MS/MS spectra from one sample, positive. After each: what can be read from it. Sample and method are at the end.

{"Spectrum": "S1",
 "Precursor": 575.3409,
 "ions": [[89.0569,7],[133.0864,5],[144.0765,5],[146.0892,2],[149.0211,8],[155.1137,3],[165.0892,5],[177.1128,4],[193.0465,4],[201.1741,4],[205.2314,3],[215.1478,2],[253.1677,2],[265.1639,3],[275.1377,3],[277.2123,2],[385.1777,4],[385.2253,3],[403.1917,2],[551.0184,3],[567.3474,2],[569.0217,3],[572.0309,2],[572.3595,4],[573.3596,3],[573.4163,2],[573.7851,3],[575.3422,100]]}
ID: Not annotated. Eluted at 6.1 min.

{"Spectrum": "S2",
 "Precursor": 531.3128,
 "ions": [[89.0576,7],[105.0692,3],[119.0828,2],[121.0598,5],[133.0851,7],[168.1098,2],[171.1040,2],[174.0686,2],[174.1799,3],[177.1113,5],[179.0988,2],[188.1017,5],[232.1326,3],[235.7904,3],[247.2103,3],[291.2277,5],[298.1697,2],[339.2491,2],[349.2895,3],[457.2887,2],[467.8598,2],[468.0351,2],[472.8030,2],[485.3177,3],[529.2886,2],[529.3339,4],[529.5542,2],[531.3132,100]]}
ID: Tentative composition C27H47O10+. A better scan would help confirm this. Eluted at 6.1 min.

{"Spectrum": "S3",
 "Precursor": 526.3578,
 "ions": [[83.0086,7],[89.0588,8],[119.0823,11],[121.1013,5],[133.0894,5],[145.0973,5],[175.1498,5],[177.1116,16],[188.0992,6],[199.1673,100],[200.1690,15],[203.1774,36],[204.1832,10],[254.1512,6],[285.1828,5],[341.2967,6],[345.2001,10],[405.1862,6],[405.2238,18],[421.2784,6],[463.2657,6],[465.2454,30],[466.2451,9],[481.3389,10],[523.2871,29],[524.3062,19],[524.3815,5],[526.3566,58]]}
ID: By mass alone: 121.1013 C9H13+, 89.0588 C4H9O2+. Eluted at 6.1 min.

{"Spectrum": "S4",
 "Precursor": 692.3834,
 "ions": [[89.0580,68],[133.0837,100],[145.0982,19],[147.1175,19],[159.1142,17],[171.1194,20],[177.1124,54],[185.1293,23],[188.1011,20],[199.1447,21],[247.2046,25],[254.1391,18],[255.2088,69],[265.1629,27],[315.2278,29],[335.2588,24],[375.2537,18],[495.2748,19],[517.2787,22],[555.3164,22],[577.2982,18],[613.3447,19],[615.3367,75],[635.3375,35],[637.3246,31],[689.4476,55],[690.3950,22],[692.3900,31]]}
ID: Tentative composition C33H58NO14+. A better scan would help confirm this. Some main peaks are unassigned, so the spectrum may be mixed. Eluted at 6.1 min.

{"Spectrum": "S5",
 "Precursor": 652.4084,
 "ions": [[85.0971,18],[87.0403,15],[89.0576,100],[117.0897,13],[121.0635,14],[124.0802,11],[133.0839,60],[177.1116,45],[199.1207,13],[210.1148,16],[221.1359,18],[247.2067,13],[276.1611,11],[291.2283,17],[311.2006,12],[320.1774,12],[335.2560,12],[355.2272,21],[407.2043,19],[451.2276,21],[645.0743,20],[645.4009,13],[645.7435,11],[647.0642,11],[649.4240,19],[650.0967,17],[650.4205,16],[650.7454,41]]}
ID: Tentative composition C28H62NO15+. A better scan would help confirm this. Eluted at 6.1 min.

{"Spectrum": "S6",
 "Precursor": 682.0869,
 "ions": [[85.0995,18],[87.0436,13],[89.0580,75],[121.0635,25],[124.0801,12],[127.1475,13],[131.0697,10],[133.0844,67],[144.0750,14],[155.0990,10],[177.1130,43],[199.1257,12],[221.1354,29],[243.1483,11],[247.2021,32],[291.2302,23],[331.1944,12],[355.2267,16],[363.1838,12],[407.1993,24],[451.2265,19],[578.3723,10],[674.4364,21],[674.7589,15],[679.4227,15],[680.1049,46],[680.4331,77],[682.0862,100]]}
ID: By mass alone: 127.1475 C9H19+, 87.0436 C4H7O2+. Eluted at 6.1 min.

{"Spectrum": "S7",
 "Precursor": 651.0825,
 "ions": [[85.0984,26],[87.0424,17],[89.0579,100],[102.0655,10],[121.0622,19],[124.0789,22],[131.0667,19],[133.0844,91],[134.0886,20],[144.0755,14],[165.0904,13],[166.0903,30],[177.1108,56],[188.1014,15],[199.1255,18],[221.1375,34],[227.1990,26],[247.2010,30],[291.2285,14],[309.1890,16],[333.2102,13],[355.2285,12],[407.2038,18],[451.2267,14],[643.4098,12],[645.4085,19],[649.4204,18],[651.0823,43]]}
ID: By mass alone: 144.0755 C5H10N3O2+, 102.0655 C3H8N3O+. Eluted at 6.1 min.

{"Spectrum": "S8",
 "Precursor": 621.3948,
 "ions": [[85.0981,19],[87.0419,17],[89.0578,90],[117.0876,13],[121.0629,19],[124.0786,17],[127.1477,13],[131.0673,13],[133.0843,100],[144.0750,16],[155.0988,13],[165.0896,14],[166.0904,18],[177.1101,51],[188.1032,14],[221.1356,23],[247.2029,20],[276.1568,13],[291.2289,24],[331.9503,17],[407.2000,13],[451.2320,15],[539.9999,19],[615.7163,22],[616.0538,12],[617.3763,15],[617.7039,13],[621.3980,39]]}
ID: By mass alone: 127.1477 C9H19+. Eluted at 6.1 min.

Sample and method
Species: Homo sapiens
MS platform: maXis impact HD
Preparation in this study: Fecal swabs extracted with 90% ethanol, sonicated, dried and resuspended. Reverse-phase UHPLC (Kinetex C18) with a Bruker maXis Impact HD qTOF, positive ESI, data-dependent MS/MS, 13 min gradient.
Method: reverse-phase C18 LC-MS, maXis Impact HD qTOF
Extract: 90% ethanol-water
Material: stool (fecal swab)
Study: American Gut Phase 1 - Metabolomics
Keywords: human, stool, fecal, metabolome
